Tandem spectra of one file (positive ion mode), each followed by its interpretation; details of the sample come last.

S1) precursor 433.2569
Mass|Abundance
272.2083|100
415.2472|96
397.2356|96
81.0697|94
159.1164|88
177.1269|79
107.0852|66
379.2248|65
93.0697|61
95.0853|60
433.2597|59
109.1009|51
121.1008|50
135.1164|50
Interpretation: Composition C25H37O6+; not identified further. Retention 5.1 min.
Peaks:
433.2597 precursor
415.2472 C25H35O5+
397.2356 C25H33O4+
379.2248 C25H31O3+
177.1269 C12H17O+
159.1164 C12H15+
135.1164 C10H15+
109.1009 C8H13+
107.0852 C8H11+
95.0853 C7H11+
93.0697 C7H9+
81.0697 C6H9+

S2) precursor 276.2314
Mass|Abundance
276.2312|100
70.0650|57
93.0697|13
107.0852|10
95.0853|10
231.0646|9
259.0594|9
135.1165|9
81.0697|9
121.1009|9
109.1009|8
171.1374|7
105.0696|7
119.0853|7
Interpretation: Best ion formula, uncertain: C18H30NO+. Retention 5.1 min.
Peaks:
276.2312 precursor
135.1165 C10H15+
119.0853 C9H11+
109.1009 C8H13+
107.0852 C8H11+
105.0696 C8H9+
95.0853 C7H11+
93.0697 C7H9+
81.0697 C6H9+
70.0650 C4H8N+

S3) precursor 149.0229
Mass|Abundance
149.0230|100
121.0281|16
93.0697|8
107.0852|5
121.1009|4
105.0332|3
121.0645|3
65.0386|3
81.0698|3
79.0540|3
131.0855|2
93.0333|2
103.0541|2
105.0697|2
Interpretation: Composition C8H5O3+; not identified further. Retention 5.2 min.

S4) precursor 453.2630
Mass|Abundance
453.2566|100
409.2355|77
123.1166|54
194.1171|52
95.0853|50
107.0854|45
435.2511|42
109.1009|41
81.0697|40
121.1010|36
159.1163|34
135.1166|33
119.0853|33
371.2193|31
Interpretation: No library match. No formula scored well. By mass alone: 159.1163 C12H15+, 135.1166 C10H15+, 123.1166 C9H15+, 119.0853 C9H11+, 109.1009 C8H13+, 107.0854 C8H11+, 95.0853 C7H11+, 81.0697 C6H9+. Retention 5.2 min.

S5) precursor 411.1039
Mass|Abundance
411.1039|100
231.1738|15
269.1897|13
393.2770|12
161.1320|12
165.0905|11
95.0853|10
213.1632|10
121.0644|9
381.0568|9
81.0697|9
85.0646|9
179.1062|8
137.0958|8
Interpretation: Ion C20H20NaO8+, likely [M+Na]+ of C20H20O8; structure open. This scan alone may not settle the call. Retention 5.2 min.
Peaks:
411.1039 precursor
381.0568 C18H14NaO8+
179.1062 C11H15O2+
165.0905 C10H13O2+
161.1320 C12H17+
137.0958 C9H13O+
121.0644 C8H9O+
95.0853 C7H11+
85.0646 C5H9O+
81.0697 C6H9+

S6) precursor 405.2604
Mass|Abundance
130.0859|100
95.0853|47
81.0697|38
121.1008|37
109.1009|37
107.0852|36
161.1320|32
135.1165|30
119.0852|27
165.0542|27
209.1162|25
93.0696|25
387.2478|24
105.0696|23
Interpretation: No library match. No formula scored well. By mass alone: 161.1320 C12H17+, 135.1165 C10H15+, 130.0859 C6H12NO2+, 119.0852 C9H11+, 109.1009 C8H13+, 107.0852 C8H11+, 105.0696 C8H9+, 95.0853 C7H11+, 93.0696 C7H9+, 81.0697 C6H9+. Retention 5.2 min.

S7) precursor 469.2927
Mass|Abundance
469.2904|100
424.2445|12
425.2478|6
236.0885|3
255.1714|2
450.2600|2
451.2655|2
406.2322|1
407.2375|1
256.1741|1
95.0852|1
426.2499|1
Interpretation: Best ion formula, uncertain: C27H42NaO5+. Another ion of the same compound would help confirm this. Retention 5.2 min.

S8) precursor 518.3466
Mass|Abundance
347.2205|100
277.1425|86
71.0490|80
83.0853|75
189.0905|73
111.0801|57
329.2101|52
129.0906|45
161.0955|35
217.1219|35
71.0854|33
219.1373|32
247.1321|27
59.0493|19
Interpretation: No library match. Candidate ion formulas, none certain: C30H48NO6+ (score 0.88, explains 100%). Assuming C30H48NO6+: assigned ions: 347.2205 C21H31O4+, 329.2101 C21H29O3+, 277.1425 C16H21O4+, 247.1321 C15H19O3+, 219.1373 C14H19O2+, 217.1219 C14H17O2+, 189.0905 C12H13O2+, 161.0955 C11H13O+, 129.0906 C7H13O2+, 111.0801 C7H11O+, 83.0853 C6H11+, 71.0854 C5H11+, 71.0490 C4H7O+, 59.0493 C3H7O+. Retention 5.3 min.

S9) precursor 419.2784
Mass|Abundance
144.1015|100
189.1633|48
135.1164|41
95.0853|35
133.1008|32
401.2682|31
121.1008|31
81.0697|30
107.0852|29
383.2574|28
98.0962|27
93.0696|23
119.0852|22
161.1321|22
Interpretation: Ion C25H39O5+, likely [M+H]+ of C25H38O5; structure open. Retention 5.3 min.
Peaks:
401.2682 C25H37O4+
383.2574 C25H35O3+
189.1633 C14H21+
161.1321 C12H17+
135.1164 C10H15+
133.1008 C10H13+
119.0852 C9H11+
107.0852 C8H11+
95.0853 C7H11+
93.0696 C7H9+
81.0697 C6H9+

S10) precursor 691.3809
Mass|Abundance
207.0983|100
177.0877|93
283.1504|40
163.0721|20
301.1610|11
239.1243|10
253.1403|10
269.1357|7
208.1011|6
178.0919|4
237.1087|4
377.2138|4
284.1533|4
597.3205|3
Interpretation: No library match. Candidate ion formulas, none certain: C39H56NaO9+ (score 0.13, explains 93%). Retention 5.3 min.

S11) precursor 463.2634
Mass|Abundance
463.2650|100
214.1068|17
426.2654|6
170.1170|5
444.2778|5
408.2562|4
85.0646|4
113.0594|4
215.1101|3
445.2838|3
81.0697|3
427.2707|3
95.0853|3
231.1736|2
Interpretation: Best ion formula, uncertain: C24H40NaO7+. Another ion of the same compound would help confirm this. Retention 5.4 min.

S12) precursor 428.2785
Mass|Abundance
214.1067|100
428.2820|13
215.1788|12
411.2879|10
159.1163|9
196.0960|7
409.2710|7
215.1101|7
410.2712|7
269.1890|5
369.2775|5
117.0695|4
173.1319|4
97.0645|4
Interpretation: Ion C26H38NO4+, likely [M+H]+ of C26H37NO4; structure open. Retention 5.4 min.
Peaks:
428.2820 precursor
369.2775 C25H37O2+
269.1890 C19H25O+
215.1788 C16H23+
214.1067 C10H16NO4+
196.0960 C10H14NO3+
159.1163 C12H15+

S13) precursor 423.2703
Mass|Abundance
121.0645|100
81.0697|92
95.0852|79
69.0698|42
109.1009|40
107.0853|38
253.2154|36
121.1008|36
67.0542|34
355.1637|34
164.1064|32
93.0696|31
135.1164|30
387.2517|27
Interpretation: Best ion formula, uncertain: C22H40NaO6+. Another ion of the same compound would help confirm this. Retention 5.4 min.
Peaks:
253.2154 C16H29O2+
135.1164 C10H15+
121.0645 C8H9O+
109.1009 C8H13+
107.0853 C8H11+
95.0852 C7H11+
93.0696 C7H9+
81.0697 C6H9+
69.0698 C5H9+
67.0542 C5H7+

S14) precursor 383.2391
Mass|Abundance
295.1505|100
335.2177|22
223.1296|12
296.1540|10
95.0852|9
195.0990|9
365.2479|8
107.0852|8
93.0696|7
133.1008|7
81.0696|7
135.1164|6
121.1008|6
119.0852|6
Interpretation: Ion C19H36NaO6+, likely [M+Na]+ of C19H36O6; structure open. Another ion of the same compound would help confirm this. Retention 5.4 min.
Peaks:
335.2177 C18H32NaO4+
295.1505 C14H24NaO5+
223.1296 C11H20NaO3+
195.0990 C9H16NaO3+
135.1164 C10H15+
133.1008 C10H13+
119.0852 C9H11+
107.0852 C8H11+
95.0852 C7H11+
93.0696 C7H9+
81.0696 C6H9+

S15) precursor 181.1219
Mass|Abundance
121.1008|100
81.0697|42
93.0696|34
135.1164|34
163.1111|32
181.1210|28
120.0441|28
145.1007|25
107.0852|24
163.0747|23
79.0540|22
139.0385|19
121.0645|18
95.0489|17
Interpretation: Ion C11H17O2+, likely [M+H]+ of C11H16O2; structure open. Retention 5.4 min.
Peaks:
181.1210 precursor
163.1111 C11H15O+
145.1007 C11H13+
135.1164 C10H15+
121.0645 C8H9O+
107.0852 C8H11+
95.0489 C6H7O+
93.0696 C7H9+
81.0697 C6H9+
79.0540 C6H7+

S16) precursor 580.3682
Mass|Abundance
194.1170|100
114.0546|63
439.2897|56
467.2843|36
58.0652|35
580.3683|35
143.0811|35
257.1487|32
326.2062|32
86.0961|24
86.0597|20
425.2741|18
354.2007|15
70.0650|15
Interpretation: Tentatively CCC(C)C1NC(=O)C2CCCN2C(=O)C(C(C)C)OC(=O)CCNC(=O)C(C)N(C)C(=O)C(C(C)C)N(C)C1=O or a related isomer (C29H49N5O7, [M+H]+). Class: Peptidomimetics. Retention 5.4 min.
Peaks:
580.3683 precursor
467.2843 C23H39N4O6+
439.2897 C22H39N4O5+
425.2741 C21H37N4O5+
354.2007 C17H28N3O5+
326.2062 C16H28N3O4+
257.1487 C12H21N2O4+
194.1170 C11H16NO2+
143.0811 C6H11N2O2+
114.0546 C5H8NO2+
86.0961 C5H12N+
86.0597 C4H8NO+
70.0650 C4H8N+
58.0652 C3H8N+

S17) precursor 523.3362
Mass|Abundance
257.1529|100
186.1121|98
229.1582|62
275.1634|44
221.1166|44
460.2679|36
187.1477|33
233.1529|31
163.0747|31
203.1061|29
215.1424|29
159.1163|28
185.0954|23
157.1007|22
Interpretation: Ion C28H47N2O7+, likely [M+NH4]+ of C28H43NO7; structure open. Retention 5.5 min.
Peaks:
460.2679 C26H38NO6+
275.1634 C17H23O3+
257.1529 C17H21O2+
233.1529 C15H21O2+
229.1582 C16H21O+
221.1166 C13H17O3+
215.1424 C15H19O+
203.1061 C13H15O2+
187.1477 C14H19+
186.1121 C9H16NO3+
185.0954 C13H13O+
163.0747 C10H11O2+
159.1163 C12H15+
157.1007 C12H13+

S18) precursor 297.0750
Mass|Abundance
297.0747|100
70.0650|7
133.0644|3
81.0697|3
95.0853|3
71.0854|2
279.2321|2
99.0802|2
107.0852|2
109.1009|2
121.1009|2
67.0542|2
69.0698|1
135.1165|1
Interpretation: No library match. No formula scored well. By mass alone: 109.1009 C8H13+, 107.0852 C8H11+, 99.0802 C6H11O+, 95.0853 C7H11+, 81.0697 C6H9+, 71.0854 C5H11+, 70.0650 C4H8N+, 69.0698 C5H9+, 67.0542 C5H7+. Possible markers: 70.0650 (proline immonium). Retention 5.5 min.

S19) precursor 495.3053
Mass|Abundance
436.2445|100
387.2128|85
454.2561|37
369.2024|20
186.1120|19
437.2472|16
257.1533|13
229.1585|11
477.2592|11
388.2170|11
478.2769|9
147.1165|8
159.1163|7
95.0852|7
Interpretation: Best ion formula, uncertain: C26H43N2O7+. Retention 5.5 min.
Peaks:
478.2769 C26H40NO7+
436.2445 C24H36O7+•
387.2128 C18H31N2O7+
257.1533 C17H21O2+
229.1585 C16H21O+
186.1120 C9H16NO3+
159.1163 C12H15+
147.1165 C11H15+
95.0852 C7H11+

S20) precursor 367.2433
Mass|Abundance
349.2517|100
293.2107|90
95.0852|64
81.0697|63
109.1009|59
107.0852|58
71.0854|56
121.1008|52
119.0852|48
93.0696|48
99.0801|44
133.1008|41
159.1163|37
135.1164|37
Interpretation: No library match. No formula scored well. By mass alone: 159.1163 C12H15+, 135.1164 C10H15+, 133.1008 C10H13+, 119.0852 C9H11+, 109.1009 C8H13+, 107.0852 C8H11+, 99.0801 C6H11O+, 95.0852 C7H11+, 93.0696 C7H9+, 81.0697 C6H9+, 71.0854 C5H11+. Retention 5.6 min.

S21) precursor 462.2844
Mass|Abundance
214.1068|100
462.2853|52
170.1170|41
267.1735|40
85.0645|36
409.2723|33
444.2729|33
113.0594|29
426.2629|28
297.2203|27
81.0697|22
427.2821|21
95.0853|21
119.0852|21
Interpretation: Best ion formula, uncertain: C26H40NO6+. Retention 5.7 min.
Peaks:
462.2853 precursor
444.2729 C26H38NO5+
426.2629 C26H36NO4+
297.2203 C21H29O+
267.1735 C19H23O+
214.1068 C10H16NO4+
170.1170 C9H16NO2+
119.0852 C9H11+
113.0594 C6H9O2+
95.0853 C7H11+
85.0645 C5H9O+
81.0697 C6H9+

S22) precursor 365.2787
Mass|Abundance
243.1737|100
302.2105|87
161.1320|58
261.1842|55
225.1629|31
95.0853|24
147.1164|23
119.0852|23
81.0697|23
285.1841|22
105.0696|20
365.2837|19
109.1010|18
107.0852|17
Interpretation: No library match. Candidate ion formulas, none certain: C21H37N2O3+ (score 0.27, explains 77%). By mass alone: 161.1320 C12H17+, 147.1164 C11H15+, 119.0852 C9H11+, 109.1010 C8H13+, 107.0852 C8H11+, 105.0696 C8H9+, 95.0853 C7H11+, 81.0697 C6H9+. Retention 5.7 min.

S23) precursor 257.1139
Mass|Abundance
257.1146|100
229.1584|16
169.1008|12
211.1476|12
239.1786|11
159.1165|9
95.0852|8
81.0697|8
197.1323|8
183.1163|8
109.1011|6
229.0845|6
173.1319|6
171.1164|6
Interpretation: Best ion formula, uncertain: C14H18NaO3+. Retention 5.8 min.
Peaks:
257.1146 precursor
183.1163 C14H15+
173.1319 C13H17+
171.1164 C13H15+
169.1008 C13H13+
159.1165 C12H15+
109.1011 C8H13+
95.0852 C7H11+
81.0697 C6H9+

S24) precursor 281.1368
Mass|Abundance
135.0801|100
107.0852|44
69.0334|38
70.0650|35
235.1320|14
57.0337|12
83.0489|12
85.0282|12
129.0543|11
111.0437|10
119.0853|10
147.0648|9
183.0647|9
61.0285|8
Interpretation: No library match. No formula scored well. Mass differences fit CH2O2 to 235.1320, C6H10O4 to 135.0801. By mass alone: 147.0648 C6H11O4+, 135.0801 C9H11O+, 129.0543 C6H9O3+, 119.0853 C9H11+, 111.0437 C6H7O2+, 107.0852 C8H11+, 85.0282 C4H5O2+, 83.0489 C5H7O+, 70.0650 C4H8N+, 69.0334 C4H5O+, 61.0285 C2H5O2+, 57.0337 C3H5O+. Possible markers: 70.0650 (proline immonium). Retention 5.8 min.

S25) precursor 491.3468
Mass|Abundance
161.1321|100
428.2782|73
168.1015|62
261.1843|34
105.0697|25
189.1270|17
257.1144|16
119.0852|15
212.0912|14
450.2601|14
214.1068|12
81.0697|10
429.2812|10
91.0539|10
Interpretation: Best ion formula, uncertain: C28H47N2O5+. Retention 5.8 min.
Peaks:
428.2782 C26H38NO4+
261.1843 C17H25O2+
214.1068 C10H16NO4+
212.0912 C10H14NO4+
189.1270 C13H17O+
168.1015 C9H14NO2+
161.1321 C12H17+
119.0852 C9H11+
105.0697 C8H9+
91.0539 C7H7+
81.0697 C6H9+

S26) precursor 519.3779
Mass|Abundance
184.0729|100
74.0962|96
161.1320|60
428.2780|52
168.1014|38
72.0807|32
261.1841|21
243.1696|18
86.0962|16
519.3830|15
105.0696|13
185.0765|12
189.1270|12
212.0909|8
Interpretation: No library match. No formula scored well. By mass alone: 161.1320 C12H17+, 105.0696 C8H9+, 86.0962 C5H12N+, 74.0962 C4H12N+, 72.0807 C4H10N+. Retention 5.8 min.

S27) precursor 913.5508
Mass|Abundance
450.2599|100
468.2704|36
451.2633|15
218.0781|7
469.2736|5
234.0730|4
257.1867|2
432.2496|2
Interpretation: Best ion formula, uncertain: C52H78N2NaO10+. Retention 5.8 min.
Peaks:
468.2704 C26H39NNaO5+
450.2599 C26H37NNaO4+
218.0781 C10H13NNaO3+

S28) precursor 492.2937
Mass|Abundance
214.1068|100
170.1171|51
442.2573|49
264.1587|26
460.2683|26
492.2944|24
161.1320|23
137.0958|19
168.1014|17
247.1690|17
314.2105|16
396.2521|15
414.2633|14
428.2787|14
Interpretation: Ion C27H42NO7+, likely [M+H]+ of C27H41NO7; structure open. Retention 5.9 min.
Peaks:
492.2944 precursor
460.2683 C26H38NO6+
442.2573 C26H36NO5+
428.2787 C26H38NO4+
414.2633 C25H36NO4+
396.2521 C25H34NO3+
314.2105 C20H28NO2+
264.1587 C15H22NO3+
247.1690 C16H23O2+
214.1068 C10H16NO4+
170.1171 C9H16NO2+
168.1014 C9H14NO2+
161.1320 C12H17+
137.0958 C9H13O+

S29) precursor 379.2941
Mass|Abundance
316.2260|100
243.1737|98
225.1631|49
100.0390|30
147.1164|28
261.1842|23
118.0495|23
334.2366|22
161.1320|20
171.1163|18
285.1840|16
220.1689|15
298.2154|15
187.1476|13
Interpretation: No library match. Candidate ion formulas, none certain: C22H39N2O3+ (score 0.14, explains 64%). Mass differences fit C2H7N to 334.2366. By mass alone: 171.1163 C13H15+, 161.1320 C12H17+, 147.1164 C11H15+, 118.0495 C4H8NO3+, 100.0390 C4H6NO2+. Retention 6.0 min.

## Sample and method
Source: Alternaria
MS platform: Q Exactive
Time: 3 weeks
Material: fungal culture extract
Method: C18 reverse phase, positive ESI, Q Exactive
Extract: ethyl acetate
Title: Chemical and Genetic Fungal Diversity
